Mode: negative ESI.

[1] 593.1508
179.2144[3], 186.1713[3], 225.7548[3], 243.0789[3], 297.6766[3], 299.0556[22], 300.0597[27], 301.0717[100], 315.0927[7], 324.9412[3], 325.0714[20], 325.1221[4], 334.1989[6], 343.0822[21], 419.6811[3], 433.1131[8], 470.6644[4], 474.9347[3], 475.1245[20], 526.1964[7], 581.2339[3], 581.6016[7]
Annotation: C27H29O15-; most likely C27H30O15 as [M-H]-. No structure assigned. RT 47.3 min. Energy setting: 35.
Peak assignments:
- m/z 475.1245 C23H23O11-
- m/z 433.1131 C21H21O10-
- m/z 343.0822 C18H15O7-
- m/z 325.1221 C23H17O2-
- m/z 325.0714 C18H13O6-
- m/z 315.0927 C10H19O11-
- m/z 301.0717 C16H13O6-
- m/z 299.0556 C16H11O6-

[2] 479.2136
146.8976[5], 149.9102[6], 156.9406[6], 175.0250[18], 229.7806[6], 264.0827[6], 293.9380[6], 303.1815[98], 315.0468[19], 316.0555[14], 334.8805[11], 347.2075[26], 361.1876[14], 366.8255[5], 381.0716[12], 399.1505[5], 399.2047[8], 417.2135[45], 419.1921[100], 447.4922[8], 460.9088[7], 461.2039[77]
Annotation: Best ion formula, uncertain: C21H35O12-. RT 47.4 min. Energy setting: 35.
Peak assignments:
- m/z 461.2039 C21H33O11- (H2O lost)
- m/z 419.1921 C19H31O10- (C2H4O2 lost)
- m/z 417.2135 C20H33O9- (CH2O3 lost)
- m/z 399.1505 C15H27O12- (C6H8 lost)
- m/z 361.1876 C17H29O8-
- m/z 347.2075 C17H31O7-
- m/z 303.1815 C15H27O6-
- m/z 175.0250 C6H7O6-

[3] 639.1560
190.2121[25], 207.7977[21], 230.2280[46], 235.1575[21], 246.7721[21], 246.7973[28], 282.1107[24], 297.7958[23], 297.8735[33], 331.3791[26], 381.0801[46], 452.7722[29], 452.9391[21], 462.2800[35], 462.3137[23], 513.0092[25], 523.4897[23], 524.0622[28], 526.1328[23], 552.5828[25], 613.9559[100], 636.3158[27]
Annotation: The ion is C28H31O17-. Some main peaks are unassigned, so the spectrum may be mixed. RT 47.4 min. Energy setting: 35.

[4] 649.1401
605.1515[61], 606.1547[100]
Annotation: The ion is C29H29O17-. Some main peaks are unassigned, so the spectrum may be mixed. RT 47.6 min. Energy setting: 35.

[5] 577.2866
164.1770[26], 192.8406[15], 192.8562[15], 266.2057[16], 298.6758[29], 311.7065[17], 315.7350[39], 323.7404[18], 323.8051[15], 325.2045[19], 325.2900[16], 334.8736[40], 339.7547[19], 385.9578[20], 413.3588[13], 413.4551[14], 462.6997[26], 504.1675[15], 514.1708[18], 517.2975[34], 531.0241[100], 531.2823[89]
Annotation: Best ion formula, uncertain: C27H45O13-. Some main peaks are unassigned, so the spectrum may be mixed. RT 47.8 min. Energy setting: 35.

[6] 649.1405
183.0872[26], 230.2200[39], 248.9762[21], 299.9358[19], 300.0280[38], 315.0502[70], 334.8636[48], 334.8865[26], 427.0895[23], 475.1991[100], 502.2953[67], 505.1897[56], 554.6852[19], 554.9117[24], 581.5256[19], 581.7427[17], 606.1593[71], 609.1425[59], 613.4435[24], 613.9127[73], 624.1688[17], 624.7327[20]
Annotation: Best ion formula, uncertain: C29H29O17-. Some main peaks are unassigned, so the spectrum may be mixed. RT 47.9 min. Energy setting: 35.

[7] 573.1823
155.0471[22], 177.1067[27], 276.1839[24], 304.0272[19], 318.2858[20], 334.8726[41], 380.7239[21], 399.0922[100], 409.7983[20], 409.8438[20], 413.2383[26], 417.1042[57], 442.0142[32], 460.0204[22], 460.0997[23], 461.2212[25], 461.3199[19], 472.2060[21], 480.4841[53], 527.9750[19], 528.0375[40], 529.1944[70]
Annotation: Best ion formula, uncertain: C25H33O15-. Some main peaks are unassigned, so the spectrum may be mixed. RT 48.0 min. Energy setting: 35.

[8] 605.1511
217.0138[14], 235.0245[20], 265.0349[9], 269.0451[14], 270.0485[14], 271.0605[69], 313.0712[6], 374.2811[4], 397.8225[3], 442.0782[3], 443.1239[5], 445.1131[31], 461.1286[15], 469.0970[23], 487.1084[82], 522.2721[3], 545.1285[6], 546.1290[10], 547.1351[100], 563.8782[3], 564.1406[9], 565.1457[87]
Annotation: Best ion formula, uncertain: C28H29O15-. RT 48.1 min. Energy setting: 35.
Peak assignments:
- m/z 545.1285 C26H25O13- (C2H4O2 lost)
- m/z 487.1084 C20H23O14-
- m/z 469.0970 C20H21O13-
- m/z 445.1131 C22H21O10-
- m/z 313.0712 C17H13O6-
- m/z 271.0605 C15H11O5-
- m/z 269.0451 C15H9O5-
- m/z 265.0349 C12H9O7-
- m/z 235.0245 C11H7O6-

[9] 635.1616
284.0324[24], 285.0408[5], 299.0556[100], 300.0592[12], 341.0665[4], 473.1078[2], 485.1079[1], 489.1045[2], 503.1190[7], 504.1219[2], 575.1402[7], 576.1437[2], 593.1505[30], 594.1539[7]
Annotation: [M-H]- of C29H32O16; a weak lead is COc1ccc(-c2cc(=O)c3c(O)cc(OC4OC(COC(C)=O)C(O)C(O)C4OC4OCC(O)(CO)C4O)cc3o2)cc1O or something close to it. Class: Flavonoids. RT 49.0 min. Energy setting: 35.
Peak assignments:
- m/z 593.1505 C27H29O15- (C2H2O lost)
- m/z 575.1402 C27H27O14- (C2H4O2 lost)
- m/z 503.1190 C24H23O12-
- m/z 299.0556 C16H11O6-
- m/z 285.0408 C15H9O6-
- m/z 284.0324 C15H8O6-•

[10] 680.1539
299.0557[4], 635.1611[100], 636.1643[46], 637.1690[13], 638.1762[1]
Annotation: The ion is C30H31O18-. The selected precursor is its M+1 isotope peak. RT 49.2 min. Energy setting: 35.

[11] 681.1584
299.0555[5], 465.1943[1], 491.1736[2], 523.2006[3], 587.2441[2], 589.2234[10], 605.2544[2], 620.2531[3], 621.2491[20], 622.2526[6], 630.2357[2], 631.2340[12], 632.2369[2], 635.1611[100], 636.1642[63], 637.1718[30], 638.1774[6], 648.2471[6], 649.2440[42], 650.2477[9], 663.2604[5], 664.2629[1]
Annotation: The ion is C30H31O18-. The selected precursor is its M+2 isotope peak. RT 49.4 min. Energy setting: 35.

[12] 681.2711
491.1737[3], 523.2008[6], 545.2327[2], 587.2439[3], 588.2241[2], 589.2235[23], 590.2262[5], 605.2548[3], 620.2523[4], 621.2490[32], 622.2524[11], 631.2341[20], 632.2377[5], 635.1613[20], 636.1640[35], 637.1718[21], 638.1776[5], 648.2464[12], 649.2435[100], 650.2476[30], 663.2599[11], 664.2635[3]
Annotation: Neutral losses: H2O to 663.2599, CH4O to 649.2435, C2H4O2 to 621.2490. No formula scored well. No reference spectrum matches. RT 49.5 min. Energy setting: 35.

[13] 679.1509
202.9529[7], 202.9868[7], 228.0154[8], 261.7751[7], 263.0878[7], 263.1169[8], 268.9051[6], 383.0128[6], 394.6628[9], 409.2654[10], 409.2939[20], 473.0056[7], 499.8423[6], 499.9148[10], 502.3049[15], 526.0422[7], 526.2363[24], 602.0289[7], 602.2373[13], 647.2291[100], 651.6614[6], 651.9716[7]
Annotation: Best ion formula, uncertain: C30H31O18-. A better scan would help confirm this. Some main peaks are unassigned, so the spectrum may be mixed. RT 49.7 min. Energy setting: 35.

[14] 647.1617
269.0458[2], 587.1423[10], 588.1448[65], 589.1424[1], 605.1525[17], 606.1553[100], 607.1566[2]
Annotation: Best ion formula, uncertain: C30H31O16-. A better scan would help confirm this. RT 50.2 min. Energy setting: 35.

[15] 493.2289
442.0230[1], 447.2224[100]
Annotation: Best ion formula, uncertain: C22H37O12-. RT 50.2 min. Energy setting: 35.
Peak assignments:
- m/z 447.2224 C21H35O10- (CH2O2 lost)

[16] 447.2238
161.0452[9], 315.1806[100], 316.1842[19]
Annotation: [M-H]- of C21H36O10; a weak lead is CC1(C)C2CCC(COC3OC(COC4OCC(O)(CO)C4O)C(O)C(O)C3O)C1C2 or something close to it. RT 50.3 min. Energy setting: 35.
Structure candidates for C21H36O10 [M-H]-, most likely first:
- CC1(C)C2CCC1(C)C(OC1OC(COC3OCC(O)(CO)C3O)C(O)C(O)C1O)C2 (6%)
- CC1(C)C2CCC(COC3OC(COC4OCC(O)(CO)C4O)C(O)C(O)C3O)C1C2 (5%)
- Linalyl beta-vicianoside, C=CC(C)(CCC=C(C)C)OC1OC(COC2OCC(O)C(O)C2O)C(O)C(O)C1O (4%)
- none of these (85%)
Peak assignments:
- m/z 315.1806 C16H27O6-
- m/z 161.0452 C6H9O5-

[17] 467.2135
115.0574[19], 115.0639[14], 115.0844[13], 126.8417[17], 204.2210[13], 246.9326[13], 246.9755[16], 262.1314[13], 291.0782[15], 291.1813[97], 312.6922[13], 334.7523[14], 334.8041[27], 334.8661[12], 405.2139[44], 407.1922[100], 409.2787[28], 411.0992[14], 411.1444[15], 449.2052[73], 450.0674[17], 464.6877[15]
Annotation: Best ion formula, uncertain: C20H35O12-. RT 50.4 min. Energy setting: 35.

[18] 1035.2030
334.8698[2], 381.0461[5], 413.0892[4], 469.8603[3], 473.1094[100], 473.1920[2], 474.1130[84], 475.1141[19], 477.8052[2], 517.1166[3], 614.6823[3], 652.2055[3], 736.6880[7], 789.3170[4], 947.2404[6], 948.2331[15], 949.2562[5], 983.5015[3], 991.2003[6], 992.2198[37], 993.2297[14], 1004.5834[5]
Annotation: Best ion formula, uncertain: C48H43O26-. A better scan would help confirm this. RT 50.6 min. Energy setting: 35.
Peak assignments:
- m/z 474.1130 C30H18O6-•
- m/z 473.1094 C23H21O11-
- m/z 413.0892 C21H17O9-
- m/z 381.0461 C16H13O11-

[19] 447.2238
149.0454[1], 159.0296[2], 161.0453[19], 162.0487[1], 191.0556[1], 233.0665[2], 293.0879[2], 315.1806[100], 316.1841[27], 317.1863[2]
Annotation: [M-H]- of C21H36O10; a weak lead is CC1(C)C2CCC(COC3OC(COC4OCC(O)(CO)C4O)C(O)C(O)C3O)C1C2 or something close to it. RT 52.0 min. Energy setting: 35.
Structure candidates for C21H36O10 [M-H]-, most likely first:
- CC1(C)C2CCC1(C)C(OC1OC(COC3OCC(O)(CO)C3O)C(O)C(O)C1O)C2 (6%)
- CC1(C)C2CCC(COC3OC(COC4OCC(O)(CO)C4O)C(O)C(O)C3O)C1C2 (5%)
- Linalyl beta-vicianoside, C=CC(C)(CCC=C(C)C)OC1OC(COC2OCC(O)C(O)C2O)C(O)C(O)C1O (4%)
- none of these (85%)
Peak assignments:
- m/z 315.1806 C16H27O6-
- m/z 161.0453 C6H9O5-

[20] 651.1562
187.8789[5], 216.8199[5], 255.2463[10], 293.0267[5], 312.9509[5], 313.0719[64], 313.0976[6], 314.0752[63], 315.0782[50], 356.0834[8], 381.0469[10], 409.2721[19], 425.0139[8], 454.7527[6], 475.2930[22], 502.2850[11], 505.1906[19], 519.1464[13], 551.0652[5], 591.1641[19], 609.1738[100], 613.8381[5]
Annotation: Best ion formula, uncertain: C29H31O17-. Some main peaks are unassigned, so the spectrum may be mixed. RT 52.5 min. Energy setting: 35.

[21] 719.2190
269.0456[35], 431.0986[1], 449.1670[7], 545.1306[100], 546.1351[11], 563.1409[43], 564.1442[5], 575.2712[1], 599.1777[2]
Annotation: C34H39O17-; most likely C34H40O17 as [M-H]-. No structure assigned. RT 52.6 min. Energy setting: 35.
Peak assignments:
- m/z 563.1409 C26H27O14-
- m/z 545.1306 C26H25O13-
- m/z 449.1670 C19H29O12-
- m/z 269.0456 C15H9O5-

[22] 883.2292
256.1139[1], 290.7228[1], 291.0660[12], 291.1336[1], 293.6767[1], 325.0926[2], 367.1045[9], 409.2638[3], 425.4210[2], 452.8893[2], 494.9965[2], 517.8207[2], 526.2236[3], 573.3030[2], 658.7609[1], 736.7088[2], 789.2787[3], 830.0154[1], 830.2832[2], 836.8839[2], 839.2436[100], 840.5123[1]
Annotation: Best ion formula, uncertain: C42H43O21-. RT 53.0 min. Energy setting: 35.
Peak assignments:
- m/z 839.2436 C41H43O19- (CO2 lost)
- m/z 367.1045 C17H19O9-
- m/z 291.0660 C18H11O4-

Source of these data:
Listed for the study as a whole: Petroselinum crispum, blank sample
Acquired on: LTQ-FT (Thermo Fisher Scientific)
Run details: treatment: greenhouse grown, 15N labeled; tissue: shoot; organism: Petroselinum crispum; cultivar: Paramount
Project: LC-MS analysis of parsley
